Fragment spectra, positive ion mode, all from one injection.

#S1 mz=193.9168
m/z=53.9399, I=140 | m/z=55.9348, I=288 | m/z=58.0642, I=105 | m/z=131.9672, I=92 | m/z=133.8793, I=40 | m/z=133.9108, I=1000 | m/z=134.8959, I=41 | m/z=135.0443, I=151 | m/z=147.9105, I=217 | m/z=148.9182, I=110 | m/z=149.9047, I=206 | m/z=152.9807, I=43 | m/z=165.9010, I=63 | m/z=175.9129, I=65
Mass differences fit CH2O2 to 147.9105. No confident formula. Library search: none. RT = 1255 s

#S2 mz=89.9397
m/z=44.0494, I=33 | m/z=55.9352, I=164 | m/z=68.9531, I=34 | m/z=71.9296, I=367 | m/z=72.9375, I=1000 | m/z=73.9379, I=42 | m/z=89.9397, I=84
Likely inorganic or metal-containing ion. RT = 1256 s

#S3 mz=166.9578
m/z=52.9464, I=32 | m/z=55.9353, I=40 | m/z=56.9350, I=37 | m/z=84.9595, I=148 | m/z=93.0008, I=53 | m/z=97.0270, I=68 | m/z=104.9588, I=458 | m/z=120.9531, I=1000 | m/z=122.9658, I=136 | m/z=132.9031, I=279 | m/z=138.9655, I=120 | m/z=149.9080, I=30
Likely inorganic or metal-containing ion. RT = 1259 s

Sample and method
Organism or sample type: Homo sapiens
MS platform: 6545 Q-TOF LC/MS
Method: reversed-phase LC
Dose: 5 uL injection
Project: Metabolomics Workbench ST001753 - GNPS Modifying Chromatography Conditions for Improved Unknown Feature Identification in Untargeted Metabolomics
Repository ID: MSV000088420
